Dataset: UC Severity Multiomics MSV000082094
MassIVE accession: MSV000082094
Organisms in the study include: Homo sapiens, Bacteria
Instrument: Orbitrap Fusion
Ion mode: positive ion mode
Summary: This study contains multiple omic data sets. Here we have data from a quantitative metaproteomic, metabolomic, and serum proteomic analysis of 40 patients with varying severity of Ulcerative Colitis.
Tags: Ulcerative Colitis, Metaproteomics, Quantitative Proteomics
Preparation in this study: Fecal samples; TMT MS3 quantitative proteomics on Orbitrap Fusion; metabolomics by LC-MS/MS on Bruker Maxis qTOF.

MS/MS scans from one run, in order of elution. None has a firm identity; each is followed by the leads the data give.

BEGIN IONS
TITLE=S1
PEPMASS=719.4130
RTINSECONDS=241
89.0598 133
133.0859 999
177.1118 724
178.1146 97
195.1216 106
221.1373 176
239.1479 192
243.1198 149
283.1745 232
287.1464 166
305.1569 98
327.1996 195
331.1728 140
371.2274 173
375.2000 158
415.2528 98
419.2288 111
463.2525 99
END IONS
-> Fragments with one fitting formula: 133.0859 C6H13O3+, 89.0598 C4H9O2+. Commonly read as 133.0859 (polyethylene glycol unit), though other structures fit.

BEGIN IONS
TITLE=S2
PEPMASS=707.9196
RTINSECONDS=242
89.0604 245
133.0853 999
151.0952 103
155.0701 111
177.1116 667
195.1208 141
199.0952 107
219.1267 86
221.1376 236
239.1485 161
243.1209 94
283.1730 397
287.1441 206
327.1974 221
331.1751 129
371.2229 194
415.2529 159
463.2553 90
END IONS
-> Fragments with one fitting formula: 89.0604 C4H9O2+. Commonly read as 89.0604 (polyethylene glycol unit), though other structures fit.

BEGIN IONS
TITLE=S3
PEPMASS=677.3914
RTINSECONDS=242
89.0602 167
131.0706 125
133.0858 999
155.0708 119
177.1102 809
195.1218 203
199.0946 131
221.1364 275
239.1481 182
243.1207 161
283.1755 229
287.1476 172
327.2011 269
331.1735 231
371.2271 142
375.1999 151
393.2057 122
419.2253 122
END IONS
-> Fragments with one fitting formula: 155.0708 C8H11O3+, 131.0706 C6H11O3+, 89.0602 C4H9O2+. Commonly read as 89.0602 (polyethylene glycol unit), though other structures fit.

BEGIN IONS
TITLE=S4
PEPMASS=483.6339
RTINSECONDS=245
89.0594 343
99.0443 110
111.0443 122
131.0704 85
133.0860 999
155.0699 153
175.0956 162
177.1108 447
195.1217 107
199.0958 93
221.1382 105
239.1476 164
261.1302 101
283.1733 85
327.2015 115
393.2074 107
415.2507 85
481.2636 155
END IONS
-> Fragments with one fitting formula: 133.0860 C6H13O3+, 131.0704 C6H11O3+, 111.0443 C6H7O2+, 99.0443 C5H7O2+, 89.0594 C4H9O2+. Commonly read as 133.0860 (polyethylene glycol unit), 89.0594 (polyethylene glycol unit), though other structures fit.

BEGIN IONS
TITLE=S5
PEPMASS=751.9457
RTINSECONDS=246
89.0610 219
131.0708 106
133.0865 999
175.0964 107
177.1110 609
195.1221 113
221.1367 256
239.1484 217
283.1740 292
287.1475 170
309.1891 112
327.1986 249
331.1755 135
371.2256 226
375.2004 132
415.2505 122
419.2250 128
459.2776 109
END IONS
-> Fragments with one fitting formula: 133.0865 C6H13O3+, 131.0708 C6H11O3+. Commonly read as 133.0865 (polyethylene glycol unit), though other structures fit.

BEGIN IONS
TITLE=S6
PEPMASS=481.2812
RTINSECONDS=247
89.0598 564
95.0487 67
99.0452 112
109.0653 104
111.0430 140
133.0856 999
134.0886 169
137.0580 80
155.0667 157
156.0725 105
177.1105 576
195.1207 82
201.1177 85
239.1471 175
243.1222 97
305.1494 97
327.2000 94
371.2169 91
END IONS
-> Fragments with one fitting formula: 109.0653 C7H9O+, 89.0598 C4H9O2+. Commonly read as 89.0598 (polyethylene glycol unit), though other structures fit.

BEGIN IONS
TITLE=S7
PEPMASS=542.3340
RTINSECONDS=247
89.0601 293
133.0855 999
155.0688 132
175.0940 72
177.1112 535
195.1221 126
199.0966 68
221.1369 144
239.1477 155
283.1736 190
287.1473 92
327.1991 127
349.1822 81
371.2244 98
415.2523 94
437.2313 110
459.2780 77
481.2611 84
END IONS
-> Fragments with one fitting formula: 89.0601 C4H9O2+. Commonly read as 89.0601 (polyethylene glycol unit), though other structures fit.

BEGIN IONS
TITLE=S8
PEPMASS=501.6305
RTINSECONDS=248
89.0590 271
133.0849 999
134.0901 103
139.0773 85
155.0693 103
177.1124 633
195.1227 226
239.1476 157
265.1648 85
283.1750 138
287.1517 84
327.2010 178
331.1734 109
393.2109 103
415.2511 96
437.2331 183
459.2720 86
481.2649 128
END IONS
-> Fragments with one fitting formula: 89.0590 C4H9O2+. Commonly read as 89.0590 (polyethylene glycol unit), though other structures fit.

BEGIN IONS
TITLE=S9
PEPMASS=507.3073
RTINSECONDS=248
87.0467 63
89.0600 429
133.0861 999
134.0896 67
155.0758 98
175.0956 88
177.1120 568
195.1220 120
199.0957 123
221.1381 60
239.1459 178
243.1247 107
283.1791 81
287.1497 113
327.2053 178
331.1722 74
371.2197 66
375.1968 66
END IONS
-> Fragments with one fitting formula: 133.0861 C6H13O3+, 89.0600 C4H9O2+. Commonly read as 133.0861 (polyethylene glycol unit), 89.0600 (polyethylene glycol unit), though other structures fit.

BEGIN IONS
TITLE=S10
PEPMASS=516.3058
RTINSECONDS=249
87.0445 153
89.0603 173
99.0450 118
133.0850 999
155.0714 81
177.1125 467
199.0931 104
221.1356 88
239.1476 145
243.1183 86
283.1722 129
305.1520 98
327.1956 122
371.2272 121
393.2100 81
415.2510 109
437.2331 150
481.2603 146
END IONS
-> Fragments with one fitting formula: 89.0603 C4H9O2+, 87.0445 C4H7O2+. Commonly read as 89.0603 (polyethylene glycol unit), though other structures fit.

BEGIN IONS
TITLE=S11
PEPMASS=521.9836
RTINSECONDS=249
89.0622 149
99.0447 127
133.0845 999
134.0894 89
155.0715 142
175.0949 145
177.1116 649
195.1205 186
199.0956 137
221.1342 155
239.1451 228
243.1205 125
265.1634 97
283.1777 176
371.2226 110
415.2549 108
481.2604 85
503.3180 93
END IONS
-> Fragments with one fitting formula: 99.0447 C5H7O2+.

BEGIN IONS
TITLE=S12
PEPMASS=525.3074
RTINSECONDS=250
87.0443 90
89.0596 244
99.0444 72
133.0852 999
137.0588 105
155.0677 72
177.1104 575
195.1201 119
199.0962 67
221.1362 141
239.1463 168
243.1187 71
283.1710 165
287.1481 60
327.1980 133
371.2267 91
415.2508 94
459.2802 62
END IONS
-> Fragments with one fitting formula: 99.0444 C5H7O2+, 89.0596 C4H9O2+, 87.0443 C4H7O2+. Commonly read as 89.0596 (polyethylene glycol unit), though other structures fit.

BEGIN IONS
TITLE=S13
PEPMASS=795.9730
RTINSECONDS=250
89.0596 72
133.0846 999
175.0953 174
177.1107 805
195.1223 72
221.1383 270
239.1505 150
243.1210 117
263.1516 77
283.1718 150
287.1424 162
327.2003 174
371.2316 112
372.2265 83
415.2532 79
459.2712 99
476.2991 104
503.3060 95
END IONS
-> Fragments with one fitting formula: 89.0596 C4H9O2+.

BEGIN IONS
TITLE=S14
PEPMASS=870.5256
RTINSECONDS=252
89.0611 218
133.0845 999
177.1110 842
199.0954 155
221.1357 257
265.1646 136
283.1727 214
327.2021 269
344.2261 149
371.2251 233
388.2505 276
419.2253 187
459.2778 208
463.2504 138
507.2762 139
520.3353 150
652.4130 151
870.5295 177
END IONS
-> No confident match or formula.

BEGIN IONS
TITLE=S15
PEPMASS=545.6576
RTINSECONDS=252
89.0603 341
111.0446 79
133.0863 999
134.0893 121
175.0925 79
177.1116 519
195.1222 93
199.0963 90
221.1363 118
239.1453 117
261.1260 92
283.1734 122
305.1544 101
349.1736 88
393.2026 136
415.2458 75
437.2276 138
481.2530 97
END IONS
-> Fragments with one fitting formula: 133.0863 C6H13O3+, 111.0446 C6H7O2+, 89.0603 C4H9O2+. Commonly read as 133.0863 (polyethylene glycol unit), 89.0603 (polyethylene glycol unit), though other structures fit.

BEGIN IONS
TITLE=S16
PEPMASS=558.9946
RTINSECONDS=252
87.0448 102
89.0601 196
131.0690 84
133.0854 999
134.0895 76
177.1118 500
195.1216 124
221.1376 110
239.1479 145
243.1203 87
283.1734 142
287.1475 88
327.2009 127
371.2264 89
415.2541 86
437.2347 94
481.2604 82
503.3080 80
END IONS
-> Fragments with one fitting formula: 89.0601 C4H9O2+, 87.0448 C4H7O2+. Commonly read as 89.0601 (polyethylene glycol unit), though other structures fit.

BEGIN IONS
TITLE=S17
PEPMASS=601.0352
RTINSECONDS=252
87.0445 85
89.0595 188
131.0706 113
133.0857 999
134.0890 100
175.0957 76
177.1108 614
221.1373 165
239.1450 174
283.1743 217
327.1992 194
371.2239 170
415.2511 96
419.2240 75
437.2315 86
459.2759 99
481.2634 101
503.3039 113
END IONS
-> Fragments with one fitting formula: 131.0706 C6H11O3+, 89.0595 C4H9O2+, 87.0445 C4H7O2+. Commonly read as 89.0595 (polyethylene glycol unit), though other structures fit.

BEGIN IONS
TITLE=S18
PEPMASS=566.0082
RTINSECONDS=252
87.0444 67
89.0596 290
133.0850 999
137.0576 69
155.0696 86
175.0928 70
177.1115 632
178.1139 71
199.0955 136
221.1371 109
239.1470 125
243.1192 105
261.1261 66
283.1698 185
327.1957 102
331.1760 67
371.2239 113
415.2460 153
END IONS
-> Fragments with one fitting formula: 89.0596 C4H9O2+, 87.0444 C4H7O2+. Commonly read as 89.0596 (polyethylene glycol unit), though other structures fit.

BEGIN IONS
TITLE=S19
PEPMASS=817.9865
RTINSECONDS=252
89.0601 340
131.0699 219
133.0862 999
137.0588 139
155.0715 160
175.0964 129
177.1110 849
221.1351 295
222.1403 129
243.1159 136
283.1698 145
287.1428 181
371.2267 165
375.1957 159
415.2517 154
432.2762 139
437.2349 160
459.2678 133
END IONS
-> Fragments with one fitting formula: 133.0862 C6H13O3+, 89.0601 C4H9O2+. Commonly read as 133.0862 (polyethylene glycol unit), 89.0601 (polyethylene glycol unit), though other structures fit.

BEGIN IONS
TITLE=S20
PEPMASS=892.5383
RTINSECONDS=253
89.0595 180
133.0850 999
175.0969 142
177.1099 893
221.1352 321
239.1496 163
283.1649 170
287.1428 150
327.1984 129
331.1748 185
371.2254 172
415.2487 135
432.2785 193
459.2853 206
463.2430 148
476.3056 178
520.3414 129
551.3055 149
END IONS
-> Ion formula probably C48H78NO14+. Estimated probability 0.52.
Annotated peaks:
- m/z 551.3055 C26H47O12+
- m/z 520.3414 C33H46NO4+
- m/z 476.3056 C35H40O+•
- m/z 463.2430 C36H31+
- m/z 459.2853 C31H39O3+
- m/z 432.2785 C33H36+•
- m/z 415.2487 C25H35O5+
- m/z 371.2254 C16H35O9+
- m/z 331.1748 C16H27O7+
- m/z 327.1984 C24H25N+•
- m/z 287.1428 C21H19O+
- m/z 239.1496 C10H23O6+
- m/z 175.0969 C8H15O4+

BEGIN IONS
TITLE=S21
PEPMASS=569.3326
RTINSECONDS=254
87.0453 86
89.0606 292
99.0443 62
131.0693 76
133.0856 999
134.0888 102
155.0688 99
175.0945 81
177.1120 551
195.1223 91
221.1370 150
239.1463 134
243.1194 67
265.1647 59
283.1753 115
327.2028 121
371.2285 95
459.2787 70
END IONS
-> Fragments with one fitting formula: 99.0443 C5H7O2+.

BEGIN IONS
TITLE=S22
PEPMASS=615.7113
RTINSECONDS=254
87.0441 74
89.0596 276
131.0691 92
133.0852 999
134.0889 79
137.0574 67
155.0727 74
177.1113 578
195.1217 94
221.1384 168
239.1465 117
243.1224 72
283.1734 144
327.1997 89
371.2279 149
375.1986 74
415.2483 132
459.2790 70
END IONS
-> Fragments with one fitting formula: 89.0596 C4H9O2+, 87.0441 C4H7O2+. Commonly read as 89.0596 (polyethylene glycol unit), though other structures fit.

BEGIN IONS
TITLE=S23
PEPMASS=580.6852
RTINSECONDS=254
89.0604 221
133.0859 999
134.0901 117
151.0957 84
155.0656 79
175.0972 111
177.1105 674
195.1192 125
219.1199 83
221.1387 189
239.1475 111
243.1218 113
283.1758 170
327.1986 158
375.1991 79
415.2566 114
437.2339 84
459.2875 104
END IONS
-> Fragments with one fitting formula: 133.0859 C6H13O3+, 89.0604 C4H9O2+. Commonly read as 133.0859 (polyethylene glycol unit), 89.0604 (polyethylene glycol unit), though other structures fit.

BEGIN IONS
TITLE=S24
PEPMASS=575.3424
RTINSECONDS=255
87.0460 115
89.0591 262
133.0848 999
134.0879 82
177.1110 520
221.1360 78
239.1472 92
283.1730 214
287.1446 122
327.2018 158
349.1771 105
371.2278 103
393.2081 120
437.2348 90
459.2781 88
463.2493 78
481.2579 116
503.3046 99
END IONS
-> Fragments with one fitting formula: 89.0591 C4H9O2+. Commonly read as 89.0591 (polyethylene glycol unit), though other structures fit.

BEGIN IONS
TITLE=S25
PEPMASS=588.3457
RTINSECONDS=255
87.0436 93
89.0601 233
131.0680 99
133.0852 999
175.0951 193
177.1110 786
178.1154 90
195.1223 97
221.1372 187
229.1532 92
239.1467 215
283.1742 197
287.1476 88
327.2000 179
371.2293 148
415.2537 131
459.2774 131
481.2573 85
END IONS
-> Fragments with one fitting formula: 89.0601 C4H9O2+, 87.0436 C4H7O2+. Commonly read as 89.0601 (polyethylene glycol unit), though other structures fit.
